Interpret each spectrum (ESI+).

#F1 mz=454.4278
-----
264.2688/100 [C18H34N+ (loss of C10H22O3)]
265.2722/21
282.2789/11 [C18H36NO+ (loss of C10H20O2)]
252.2689/10 [C17H34N+]
91.8922/7
-----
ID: Tentatively the lipid Cer 28:1;O2 (C28H55NO3, [M+H]+). Confidence 0.61. RT = 440 s

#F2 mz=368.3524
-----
309.2789/100 [C20H37O2+ (loss of C3H9N)]
368.3526/34 [C23H46NO2+ (precursor)]
310.2823/23
69.0702/8 [C5H9+]
95.0855/6 [C7H11+]
81.0701/6 [C6H9+]
266.2842/5 [C18H36N+ (loss of C5H10O2)]
83.0857/5 [C6H11+]
-----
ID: Tentatively the lipid FA 18:1 ester of choline (C23H46NO2, [M]+). Confidence 0.65. RT = 335 s

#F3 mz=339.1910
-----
339.1911/100 [C17H27N2O5+ (precursor)]
208.0970/16 [C11H14NO3+ (loss of C6H13NO2)]
180.1020/11 [C10H14NO2+ (loss of C7H13NO3)]
226.1073/5 [C11H16NO4+ (loss of C6H11NO)]
210.1129/4 [C11H16NO3+ (loss of C6H11NO2)]
152.1071/3 [C9H14NO+ (loss of C8H13NO4)]
162.0915/3 [C10H12NO+ (loss of C7H15NO4)]
209.1005/3
275.1161/3 [C15H17NO4+•]
136.1123/3 [C9H14N+]
107.0856/2 [C8H11+]
95.0857/2 [C7H11+]
181.1056/2
91.8905/2
228.1237/2 [C11H18NO4+ (loss of C6H9NO)]
135.0805/2 [C9H11O+]
173.0112/2
91.8932/2
164.1073/2 [C10H14NO+ (loss of C7H13NO4)]
293.1256/2
134.0963/2 [C9H12N+]
109.1012/1 [C8H13+]
182.1177/1 [C10H16NO2+ (loss of C7H11NO3)]
67.0545/1 [C5H7+]
121.1009/1 [C9H13+]
145.0162/1
90.9767/1
139.8802/1
-----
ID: Best ion formula, uncertain: C17H27N2O5+. This spectrum alone may not be enough to confirm it. Confidence 0.56. RT = 344 s

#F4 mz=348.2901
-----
313.2737/100
57.0704/57 [C4H9+]
95.0856/55 [C7H11+]
89.0598/54
71.0859/47 [C5H11+]
151.0967/44
81.0701/38 [C6H9+]
123.0805/37 [C8H11O+]
179.1431/36 [C12H19O+ (loss of C10H19NO)]
83.0857/36 [C6H11+]
239.2372/31 [C16H31O+ (loss of C6H7NO)]
109.1013/30 [C8H13+]
85.1013/28 [C6H13+]
314.2766/24
67.0547/21 [C5H7+]
293.2109/20
69.0702/18 [C5H9+]
97.1012/17 [C7H13+]
257.2476/11 [C16H33O2+ (loss of C6H5N)]
55.0548/11 [C4H7+]
123.1167/11 [C9H15+]
97.0649/9 [C6H9O+]
58.0656/9 [C3H8N+]
331.1896/9
133.0859/9
107.0856/9 [C8H11+]
119.0856/8 [C9H11+]
331.2638/8 [C22H35O2+ (loss of NH3)]
-----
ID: Best ion formula, uncertain: C22H38NO2+. Confidence 0.80. RT = 390 s

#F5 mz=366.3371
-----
366.3370/100 [C23H44NO2+ (precursor)]
307.2633/86 [C20H35O2+ (loss of C3H9N)]
81.0701/26 [C6H9+]
308.2671/23
95.0856/19 [C7H11+]
67.0546/12 [C5H7+]
109.1013/11 [C8H13+]
69.0702/8 [C5H9+]
55.0547/4 [C4H7+]
83.0856/4 [C6H11+]
123.1169/4 [C9H15+]
-----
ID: Tentatively the lipid FA 18:2 ester of choline (C23H44NO2, [M]+). Confidence 0.64. RT = 315 s

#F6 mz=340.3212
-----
281.2477/100 [C18H33O2+ (loss of C3H9N)]
74.0968/40 [C4H12N+]
340.3211/30 [C21H42NO2+ (precursor)]
282.2511/15
296.2950/12 [C19H38NO+ (loss of C2H4O)]
83.0857/6 [C6H11+]
69.0703/6 [C5H9+]
95.0855/5 [C7H11+]
107.0856/4 [C8H11+]
-----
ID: Probably FA 16:1 ester of choline, C21H42NO2, as [M]+. Confidence 0.71. RT = 305 s

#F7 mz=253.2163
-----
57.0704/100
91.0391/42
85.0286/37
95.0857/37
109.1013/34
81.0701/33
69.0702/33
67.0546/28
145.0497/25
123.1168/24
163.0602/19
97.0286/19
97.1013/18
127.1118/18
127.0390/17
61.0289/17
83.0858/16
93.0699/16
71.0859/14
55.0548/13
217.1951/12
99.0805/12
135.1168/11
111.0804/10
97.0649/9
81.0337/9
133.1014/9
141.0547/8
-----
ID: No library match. No formula scored well. Precursor loses 2 H2O to 217.1951. By mass alone: 135.1168 C10H15+, 127.1118 C8H15O+, 123.1168 C9H15+, 111.0804 C7H11O+, 109.1013 C8H13+, 99.0805 C6H11O+, 97.1013 C7H13+, 97.0649 C6H9O+, 97.0286 C5H5O2+, 95.0857 C7H11+, 93.0699 C7H9+, 85.0286 C4H5O2+, 83.0858 C6H11+, 81.0701 C6H9+, 81.0337 C5H5O+, 71.0859 C5H11+, 69.0702 C5H9+, 67.0546 C5H7+, 61.0289 C2H5O2+. RT = 322 s

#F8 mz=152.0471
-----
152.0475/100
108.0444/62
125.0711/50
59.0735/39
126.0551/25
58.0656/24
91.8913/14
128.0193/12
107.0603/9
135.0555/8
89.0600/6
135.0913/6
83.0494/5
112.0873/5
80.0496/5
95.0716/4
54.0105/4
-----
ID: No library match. No formula scored well. By mass alone: 108.0444 C6H6NO+, 89.0600 C4H9O2+, 83.0494 C5H7O+, 80.0496 C5H6N+, 58.0656 C3H8N+. RT = 395 s

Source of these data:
Organism or sample type: Homo sapiens
Acquired on: Q Exactive
Sample metadata: material: human milk
Keywords: Human milk, Breastmilk
